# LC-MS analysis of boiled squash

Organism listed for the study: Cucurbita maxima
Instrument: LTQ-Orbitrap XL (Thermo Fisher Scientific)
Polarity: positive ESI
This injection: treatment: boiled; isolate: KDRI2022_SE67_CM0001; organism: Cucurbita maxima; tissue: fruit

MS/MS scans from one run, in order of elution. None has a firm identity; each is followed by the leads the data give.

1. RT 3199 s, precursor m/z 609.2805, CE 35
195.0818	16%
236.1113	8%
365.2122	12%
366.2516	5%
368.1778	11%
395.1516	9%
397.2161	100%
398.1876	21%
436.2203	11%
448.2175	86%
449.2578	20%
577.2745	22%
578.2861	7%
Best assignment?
[M+H]+ of C33H40N2O9; best candidate, uncertain: Reserpine, COC(=O)C1C2CC3c4[nH]c5cc(OC)ccc5c4CCN3CC2CC(OC(=O)c2cc(OC)c(OC)c(OC)c2)C1OC.
Ranked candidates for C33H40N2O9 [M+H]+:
  Reserpine, COC(=O)C1C2CC3c4[nH]c5cc(OC)ccc5c4CCN3CC2CC(OC(=O)c2cc(OC)c(OC)c(OC)c2)C1OC: 62%
  something else: 38%
Assigned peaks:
  195.0818 C14H11O+
  236.1113 C9H18NO6+
  365.2122 C24H29O3+
  395.1516 C23H23O6+

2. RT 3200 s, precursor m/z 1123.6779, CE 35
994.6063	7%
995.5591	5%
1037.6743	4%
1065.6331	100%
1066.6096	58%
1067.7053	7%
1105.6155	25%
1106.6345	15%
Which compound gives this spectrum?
Tentatively Aureobasidin A, CCC(C)C1NC(=O)C2CCCN2C(=O)C(Cc2ccccc2)N(C)C(=O)C(Cc2ccccc2)NC(=O)C(C(C)C)N(C)C(=O)C(C(C)CC)OC(=O)C(C(C)(C)O)N(C)C(=O)C(CC(C)C)NC(=O)C(C(C)C)N(C)C1=O or a related isomer (C60H92N8O11, [M+Na]+). This scan alone may not settle the call.
Ranked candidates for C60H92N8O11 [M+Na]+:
  Aureobasidin A, CCC(C)C1NC(=O)C2CCCN2C(=O)C(Cc2ccccc2)N(C)C(=O)C(Cc2ccccc2)NC(=O)C(C(C)C)N(C)C(=O)C(C(C)CC)OC(=O)C(C(C)(C)O)N(C)C(=O)C(CC(C)C)NC(=O)C(C(C)C)N(C)C1=O: 68%
  something else: 32%
Assigned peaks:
  1037.6743 C57H90N8NaO8+ loss of C3H2O3

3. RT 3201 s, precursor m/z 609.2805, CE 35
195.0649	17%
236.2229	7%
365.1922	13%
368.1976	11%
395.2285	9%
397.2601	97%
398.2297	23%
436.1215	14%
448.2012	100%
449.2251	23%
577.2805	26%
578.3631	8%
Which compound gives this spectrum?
[M+H]+ of C33H40N2O9; best candidate, uncertain: Reserpine, COC(=O)C1C2CC3c4[nH]c5cc(OC)ccc5c4CCN3CC2CC(OC(=O)c2cc(OC)c(OC)c(OC)c2)C1OC.
Ranked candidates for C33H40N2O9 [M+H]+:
  Reserpine, COC(=O)C1C2CC3c4[nH]c5cc(OC)ccc5c4CCN3CC2CC(OC(=O)c2cc(OC)c(OC)c(OC)c2)C1OC: 62%
  Methoserpidine, COC(=O)C1C2CC3c4[nH]c5ccc(OC)cc5c4CCN3CC2CC(OC(=O)c2cc(OC)c(OC)c(OC)c2)C1OC: 10%
  something else: 28%
Assigned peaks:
  195.0649 C10H11O4+

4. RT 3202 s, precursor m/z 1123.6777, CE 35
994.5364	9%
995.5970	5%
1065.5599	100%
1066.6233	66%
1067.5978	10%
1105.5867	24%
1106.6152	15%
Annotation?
Ion formula probably C60H92N8NaO11+. This scan alone may not settle the call. Much of the strong signal is not assigned to this ion.

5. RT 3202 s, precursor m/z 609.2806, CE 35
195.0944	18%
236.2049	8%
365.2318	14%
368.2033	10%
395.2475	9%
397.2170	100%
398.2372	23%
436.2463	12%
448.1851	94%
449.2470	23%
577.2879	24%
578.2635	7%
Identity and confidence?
[M+H]+ of C33H40N2O9; best candidate, uncertain: Reserpine, COC(=O)C1C2CC3c4[nH]c5cc(OC)ccc5c4CCN3CC2CC(OC(=O)c2cc(OC)c(OC)c(OC)c2)C1OC.
Ranked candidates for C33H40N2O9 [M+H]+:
  Reserpine, COC(=O)C1C2CC3c4[nH]c5cc(OC)ccc5c4CCN3CC2CC(OC(=O)c2cc(OC)c(OC)c(OC)c2)C1OC: 56%
  Methoserpidine, COC(=O)C1C2CC3c4[nH]c5ccc(OC)cc5c4CCN3CC2CC(OC(=O)c2cc(OC)c(OC)c(OC)c2)C1OC: 23%
  something else: 21%
Assigned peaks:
  395.2475 C28H31N2+
  436.2463 C27H34NO4+

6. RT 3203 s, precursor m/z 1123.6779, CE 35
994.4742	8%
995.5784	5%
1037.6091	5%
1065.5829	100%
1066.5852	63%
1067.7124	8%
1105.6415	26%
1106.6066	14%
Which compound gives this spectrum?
Ion formula probably C60H92N8NaO11+. This scan alone may not settle the call. Much of the strong signal is not assigned to this ion.

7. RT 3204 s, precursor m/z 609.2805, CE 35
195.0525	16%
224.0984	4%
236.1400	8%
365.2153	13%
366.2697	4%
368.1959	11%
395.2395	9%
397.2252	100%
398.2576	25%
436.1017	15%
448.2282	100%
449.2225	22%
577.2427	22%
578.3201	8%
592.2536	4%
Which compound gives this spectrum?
[M+H]+ of C33H40N2O9; best candidate, uncertain: Reserpine, COC(=O)C1C2CC3c4[nH]c5cc(OC)ccc5c4CCN3CC2CC(OC(=O)c2cc(OC)c(OC)c(OC)c2)C1OC. This scan alone may not settle the call.
Ranked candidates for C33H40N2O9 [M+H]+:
  Reserpine, COC(=O)C1C2CC3c4[nH]c5cc(OC)ccc5c4CCN3CC2CC(OC(=O)c2cc(OC)c(OC)c(OC)c2)C1OC: 50%
  Methoserpidine, COC(=O)C1C2CC3c4[nH]c5ccc(OC)cc5c4CCN3CC2CC(OC(=O)c2cc(OC)c(OC)c(OC)c2)C1OC: 12%
  something else: 38%
Assigned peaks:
  365.2153 C17H33O8+
  436.1017 C23H18NO8+
  448.2282 C31H30NO2+
  449.2225 C30H29N2O2+
  592.2536 C33H38NO9+ loss of NH3

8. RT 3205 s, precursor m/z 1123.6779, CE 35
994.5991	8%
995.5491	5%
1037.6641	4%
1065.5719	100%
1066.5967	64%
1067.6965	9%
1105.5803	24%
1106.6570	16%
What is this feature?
Ion formula probably C60H92N8NaO11+. This scan alone may not settle the call. Much of the strong signal is not assigned to this ion.

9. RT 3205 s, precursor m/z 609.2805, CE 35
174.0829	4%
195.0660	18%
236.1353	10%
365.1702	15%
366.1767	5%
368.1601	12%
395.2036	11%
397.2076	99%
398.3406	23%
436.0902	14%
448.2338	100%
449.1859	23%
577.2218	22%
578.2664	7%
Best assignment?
[M+H]+ of C33H40N2O9; best candidate, uncertain: Reserpine, COC(=O)C1C2CC3c4[nH]c5cc(OC)ccc5c4CCN3CC2CC(OC(=O)c2cc(OC)c(OC)c(OC)c2)C1OC.
Ranked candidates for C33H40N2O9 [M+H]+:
  Reserpine, COC(=O)C1C2CC3c4[nH]c5cc(OC)ccc5c4CCN3CC2CC(OC(=O)c2cc(OC)c(OC)c(OC)c2)C1OC: 56%
  Methoserpidine, COC(=O)C1C2CC3c4[nH]c5ccc(OC)cc5c4CCN3CC2CC(OC(=O)c2cc(OC)c(OC)c(OC)c2)C1OC: 18%
  something else: 26%
Assigned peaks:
  195.0660 C10H11O4+
  365.1702 C18H25N2O6+
  366.1767 C15H28NO9+
  448.2338 C24H34NO7+

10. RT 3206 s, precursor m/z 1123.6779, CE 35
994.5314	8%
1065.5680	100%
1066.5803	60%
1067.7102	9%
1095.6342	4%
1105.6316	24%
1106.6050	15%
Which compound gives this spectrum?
Ion formula probably C60H92N8NaO11+. This scan alone may not settle the call. Much of the strong signal is not assigned to this ion.

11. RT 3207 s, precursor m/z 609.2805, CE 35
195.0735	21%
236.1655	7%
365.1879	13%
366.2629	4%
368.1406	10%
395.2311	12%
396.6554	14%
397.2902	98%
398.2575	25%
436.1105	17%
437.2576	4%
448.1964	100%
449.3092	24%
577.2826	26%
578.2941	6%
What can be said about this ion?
[M+H]+ of C33H40N2O9; best candidate, uncertain: Reserpine, COC(=O)C1C2CC3c4[nH]c5cc(OC)ccc5c4CCN3CC2CC(OC(=O)c2cc(OC)c(OC)c(OC)c2)C1OC. This scan alone may not settle the call.
Ranked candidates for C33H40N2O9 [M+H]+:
  Reserpine, COC(=O)C1C2CC3c4[nH]c5cc(OC)ccc5c4CCN3CC2CC(OC(=O)c2cc(OC)c(OC)c(OC)c2)C1OC: 52%
  Methoserpidine, COC(=O)C1C2CC3c4[nH]c5ccc(OC)cc5c4CCN3CC2CC(OC(=O)c2cc(OC)c(OC)c(OC)c2)C1OC: 19%
  something else: 29%
Assigned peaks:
  236.1655 C14H22NO2+
  397.2902 C30H37+
  448.1964 C23H30NO8+
  449.3092 C30H41O3+

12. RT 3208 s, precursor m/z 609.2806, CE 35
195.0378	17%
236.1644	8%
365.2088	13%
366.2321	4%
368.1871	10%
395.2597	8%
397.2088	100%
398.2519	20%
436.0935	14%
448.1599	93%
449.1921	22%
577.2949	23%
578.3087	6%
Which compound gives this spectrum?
[M+H]+ of C33H40N2O9; best candidate, uncertain: Reserpine, COC(=O)C1C2CC3c4[nH]c5cc(OC)ccc5c4CCN3CC2CC(OC(=O)c2cc(OC)c(OC)c(OC)c2)C1OC. Class: Corynanthean-type alkaloids.
Ranked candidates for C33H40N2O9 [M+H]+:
  Reserpine, COC(=O)C1C2CC3c4[nH]c5cc(OC)ccc5c4CCN3CC2CC(OC(=O)c2cc(OC)c(OC)c(OC)c2)C1OC: 56%
  Methoserpidine, COC(=O)C1C2CC3c4[nH]c5ccc(OC)cc5c4CCN3CC2CC(OC(=O)c2cc(OC)c(OC)c(OC)c2)C1OC: 6%
  something else: 38%
Assigned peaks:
  236.1644 C14H22NO2+
  368.1871 C22H26NO4+
  395.2597 C26H35O3+
  448.1599 C22H26NO9+

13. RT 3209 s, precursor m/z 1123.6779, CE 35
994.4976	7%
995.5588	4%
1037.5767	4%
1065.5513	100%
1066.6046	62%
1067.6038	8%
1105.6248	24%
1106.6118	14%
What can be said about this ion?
Ion formula probably C60H92N8NaO11+. This scan alone may not settle the call. Much of the strong signal is not assigned to this ion.

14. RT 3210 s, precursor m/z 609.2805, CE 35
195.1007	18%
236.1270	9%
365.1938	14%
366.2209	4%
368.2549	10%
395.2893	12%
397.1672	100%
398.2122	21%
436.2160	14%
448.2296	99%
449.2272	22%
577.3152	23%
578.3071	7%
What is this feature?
[M+H]+ of C33H40N2O9; best candidate, uncertain: Reserpine, COC(=O)C1C2CC3c4[nH]c5cc(OC)ccc5c4CCN3CC2CC(OC(=O)c2cc(OC)c(OC)c(OC)c2)C1OC. This scan alone may not settle the call.
Ranked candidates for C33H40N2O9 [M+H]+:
  Reserpine, COC(=O)C1C2CC3c4[nH]c5cc(OC)ccc5c4CCN3CC2CC(OC(=O)c2cc(OC)c(OC)c(OC)c2)C1OC: 58%
  Methoserpidine, COC(=O)C1C2CC3c4[nH]c5ccc(OC)cc5c4CCN3CC2CC(OC(=O)c2cc(OC)c(OC)c(OC)c2)C1OC: 6%
  something else: 36%
Assigned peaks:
  195.1007 C11H15O3+
  236.1270 C13H18NO3+
  366.2209 C27H28N+
  398.2122 C27H28NO2+
  436.2160 C26H30NO5+
  449.2272 C23H33N2O7+

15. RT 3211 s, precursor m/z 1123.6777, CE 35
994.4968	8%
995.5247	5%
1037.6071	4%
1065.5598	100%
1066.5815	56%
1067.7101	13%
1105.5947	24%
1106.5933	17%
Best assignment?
Ion formula probably C60H92N8NaO11+. This scan alone may not settle the call. Much of the strong signal is not assigned to this ion.

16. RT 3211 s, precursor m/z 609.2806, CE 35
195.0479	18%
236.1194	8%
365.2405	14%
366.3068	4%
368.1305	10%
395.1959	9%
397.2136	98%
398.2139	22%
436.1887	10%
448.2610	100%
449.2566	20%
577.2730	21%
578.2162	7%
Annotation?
[M+H]+ of C33H40N2O9; best candidate, uncertain: Reserpine, COC(=O)C1C2CC3c4[nH]c5cc(OC)ccc5c4CCN3CC2CC(OC(=O)c2cc(OC)c(OC)c(OC)c2)C1OC.
Ranked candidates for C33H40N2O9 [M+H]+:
  Reserpine, COC(=O)C1C2CC3c4[nH]c5cc(OC)ccc5c4CCN3CC2CC(OC(=O)c2cc(OC)c(OC)c(OC)c2)C1OC: 56%
  Methoserpidine, COC(=O)C1C2CC3c4[nH]c5ccc(OC)cc5c4CCN3CC2CC(OC(=O)c2cc(OC)c(OC)c(OC)c2)C1OC: 6%
  something else: 38%
Assigned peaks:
  368.1305 C17H22NO8+
  395.1959 C23H27N2O4+
  448.2610 C32H34NO+

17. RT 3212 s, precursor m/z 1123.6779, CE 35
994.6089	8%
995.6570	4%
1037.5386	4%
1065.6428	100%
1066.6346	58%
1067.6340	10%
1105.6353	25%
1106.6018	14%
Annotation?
Ion formula probably C60H92N8NaO11+.

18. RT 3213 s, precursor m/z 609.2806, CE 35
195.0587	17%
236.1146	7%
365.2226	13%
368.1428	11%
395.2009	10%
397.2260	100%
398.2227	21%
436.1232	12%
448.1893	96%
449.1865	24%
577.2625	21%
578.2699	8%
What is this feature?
[M+H]+ of C33H40N2O9; best candidate, uncertain: Reserpine, COC(=O)C1C2CC3c4[nH]c5cc(OC)ccc5c4CCN3CC2CC(OC(=O)c2cc(OC)c(OC)c(OC)c2)C1OC.
Ranked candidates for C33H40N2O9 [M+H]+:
  Reserpine, COC(=O)C1C2CC3c4[nH]c5cc(OC)ccc5c4CCN3CC2CC(OC(=O)c2cc(OC)c(OC)c(OC)c2)C1OC: 62%
  Methoserpidine, COC(=O)C1C2CC3c4[nH]c5ccc(OC)cc5c4CCN3CC2CC(OC(=O)c2cc(OC)c(OC)c(OC)c2)C1OC: 7%
  something else: 31%
Assigned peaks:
  236.1146 C9H18NO6+
  365.2226 C23H29N2O2+
  448.1893 C30H26NO3+

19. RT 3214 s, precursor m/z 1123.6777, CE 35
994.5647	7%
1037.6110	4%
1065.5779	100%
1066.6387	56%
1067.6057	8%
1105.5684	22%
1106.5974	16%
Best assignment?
Ion formula probably C60H92N8NaO11+. This scan alone may not settle the call. Much of the strong signal is not assigned to this ion.

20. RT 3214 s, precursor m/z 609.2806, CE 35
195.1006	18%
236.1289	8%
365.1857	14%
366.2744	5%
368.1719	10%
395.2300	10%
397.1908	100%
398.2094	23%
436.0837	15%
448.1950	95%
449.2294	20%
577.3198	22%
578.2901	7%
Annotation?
[M+H]+ of C33H40N2O9; best candidate, uncertain: Reserpine, COC(=O)C1C2CC3c4[nH]c5cc(OC)ccc5c4CCN3CC2CC(OC(=O)c2cc(OC)c(OC)c(OC)c2)C1OC.
Ranked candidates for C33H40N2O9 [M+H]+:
  Reserpine, COC(=O)C1C2CC3c4[nH]c5cc(OC)ccc5c4CCN3CC2CC(OC(=O)c2cc(OC)c(OC)c(OC)c2)C1OC: 56%
  Methoserpidine, COC(=O)C1C2CC3c4[nH]c5ccc(OC)cc5c4CCN3CC2CC(OC(=O)c2cc(OC)c(OC)c(OC)c2)C1OC: 31%
  something else: 13%
Assigned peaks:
  195.1006 C11H15O3+
  236.1289 C13H18NO3+
  365.1857 C22H25N2O3+
  368.1719 C18H26NO7+
  397.1908 C26H25N2O2+
  398.2094 C27H28NO2+

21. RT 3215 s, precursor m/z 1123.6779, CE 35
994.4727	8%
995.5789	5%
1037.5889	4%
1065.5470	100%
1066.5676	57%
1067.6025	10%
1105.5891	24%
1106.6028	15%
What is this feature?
Ion formula probably C60H92N8NaO11+. This scan alone may not settle the call. Much of the strong signal is not assigned to this ion.

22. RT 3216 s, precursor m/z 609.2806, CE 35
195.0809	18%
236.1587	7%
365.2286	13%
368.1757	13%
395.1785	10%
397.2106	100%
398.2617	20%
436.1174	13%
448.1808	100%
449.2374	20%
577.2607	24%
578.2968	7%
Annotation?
[M+H]+ of C33H40N2O9; best candidate, uncertain: Reserpine, COC(=O)C1C2CC3c4[nH]c5cc(OC)ccc5c4CCN3CC2CC(OC(=O)c2cc(OC)c(OC)c(OC)c2)C1OC.
Ranked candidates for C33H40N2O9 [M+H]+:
  Reserpine, COC(=O)C1C2CC3c4[nH]c5cc(OC)ccc5c4CCN3CC2CC(OC(=O)c2cc(OC)c(OC)c(OC)c2)C1OC: 56%
  Methoserpidine, COC(=O)C1C2CC3c4[nH]c5ccc(OC)cc5c4CCN3CC2CC(OC(=O)c2cc(OC)c(OC)c(OC)c2)C1OC: 6%
  something else: 38%
Assigned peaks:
  195.0809 C14H11O+
  395.1785 C19H27N2O7+
  397.2106 C23H29N2O4+
